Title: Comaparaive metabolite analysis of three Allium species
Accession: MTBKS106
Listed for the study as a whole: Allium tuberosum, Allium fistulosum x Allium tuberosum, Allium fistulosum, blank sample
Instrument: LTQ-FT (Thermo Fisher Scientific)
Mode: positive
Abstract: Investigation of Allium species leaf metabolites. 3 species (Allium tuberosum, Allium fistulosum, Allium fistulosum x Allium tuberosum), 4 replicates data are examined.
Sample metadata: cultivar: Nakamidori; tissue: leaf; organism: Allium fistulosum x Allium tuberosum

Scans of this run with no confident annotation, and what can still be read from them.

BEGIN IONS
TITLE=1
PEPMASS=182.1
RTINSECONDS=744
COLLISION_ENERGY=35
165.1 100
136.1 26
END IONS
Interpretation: Ion formula probably C9H12NO3+. This scan alone may not settle the call.

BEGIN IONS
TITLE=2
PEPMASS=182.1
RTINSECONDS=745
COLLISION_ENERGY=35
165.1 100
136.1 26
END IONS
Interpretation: Composition C9H12NO3+; not identified further. This scan alone may not settle the call.

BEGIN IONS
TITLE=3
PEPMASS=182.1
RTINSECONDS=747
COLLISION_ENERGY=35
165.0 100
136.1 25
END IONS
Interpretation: Composition C9H12NO3+; not identified further.

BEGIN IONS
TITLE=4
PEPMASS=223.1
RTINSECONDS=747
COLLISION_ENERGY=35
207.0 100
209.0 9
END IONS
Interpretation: Ion formula probably C11H15N2O3+. This ion alone may not settle the call.

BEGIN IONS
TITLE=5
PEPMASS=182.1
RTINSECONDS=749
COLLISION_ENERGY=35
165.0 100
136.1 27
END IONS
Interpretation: Composition C9H12NO3+; not identified further. This scan alone may not settle the call.

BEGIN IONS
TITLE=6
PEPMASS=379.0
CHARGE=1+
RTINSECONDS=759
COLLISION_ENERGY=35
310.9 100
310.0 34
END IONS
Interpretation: Reads as inorganic or metal-containing ion. This scan alone may not settle the call. (p = 0.78)

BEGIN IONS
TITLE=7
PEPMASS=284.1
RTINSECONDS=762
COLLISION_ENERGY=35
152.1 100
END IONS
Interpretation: Ion formula probably C10H14N5O5+. This scan alone may not settle the call. (p = 0.77).
Structure candidates for C10H13N5O5 [M+H]+, most likely first: 0.20 Guanosine, Nc1nc2c(ncn2C2OC(CO)C(O)C2O)c(=O)[nH]1; 0.80 other

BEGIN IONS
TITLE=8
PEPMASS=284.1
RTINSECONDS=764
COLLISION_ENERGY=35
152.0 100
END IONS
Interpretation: Ion formula probably C10H14N5O5+. This scan alone may not settle the call. (p = 0.77).
Structure candidates for C10H13N5O5 [M+H]+, most likely first: 0.20 Guanosine, Nc1nc2c(ncn2C2OC(CO)C(O)C2O)c(=O)[nH]1; 0.80 other

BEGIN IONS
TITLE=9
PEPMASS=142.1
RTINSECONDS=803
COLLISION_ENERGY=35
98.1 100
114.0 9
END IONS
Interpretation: Ion C6H12N3O+, likely [M+H]+ of C6H11N3O; structure open.

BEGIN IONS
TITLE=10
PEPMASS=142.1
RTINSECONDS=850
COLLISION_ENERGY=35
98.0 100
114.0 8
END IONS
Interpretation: Ion formula probably C6H12N3O+. This scan alone may not settle the call.

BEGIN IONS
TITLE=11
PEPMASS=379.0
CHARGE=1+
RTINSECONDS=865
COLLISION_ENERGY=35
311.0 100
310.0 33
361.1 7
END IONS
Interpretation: Reads as inorganic or metal-containing ion. This scan alone may not settle the call. (p = 0.78)

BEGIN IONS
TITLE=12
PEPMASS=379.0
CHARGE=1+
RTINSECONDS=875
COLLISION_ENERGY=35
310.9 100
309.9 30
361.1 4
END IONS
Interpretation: Reads as inorganic or metal-containing ion. (p = 0.80)

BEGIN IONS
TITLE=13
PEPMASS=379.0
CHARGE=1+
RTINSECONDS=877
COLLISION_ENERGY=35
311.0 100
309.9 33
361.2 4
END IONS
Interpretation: Reads as inorganic or metal-containing ion. This scan alone may not settle the call. (p = 0.78)

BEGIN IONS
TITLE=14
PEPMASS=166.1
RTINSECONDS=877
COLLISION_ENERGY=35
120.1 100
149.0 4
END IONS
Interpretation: Ion formula probably C9H12NO2+. This scan alone may not settle the call.

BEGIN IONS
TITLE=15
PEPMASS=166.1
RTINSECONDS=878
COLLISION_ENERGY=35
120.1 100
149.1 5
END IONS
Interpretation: Ion formula probably C9H12NO2+.

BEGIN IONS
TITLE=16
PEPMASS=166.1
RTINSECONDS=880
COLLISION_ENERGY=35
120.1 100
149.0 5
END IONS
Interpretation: Composition C9H12NO2+; not identified further. This scan alone may not settle the call. (p = 0.91).
Structure candidates for C9H11NO2 [M+H]+, most likely first: 0.21 Phenylalanine, NC(Cc1ccccc1)C(=O)O; 0.79 other
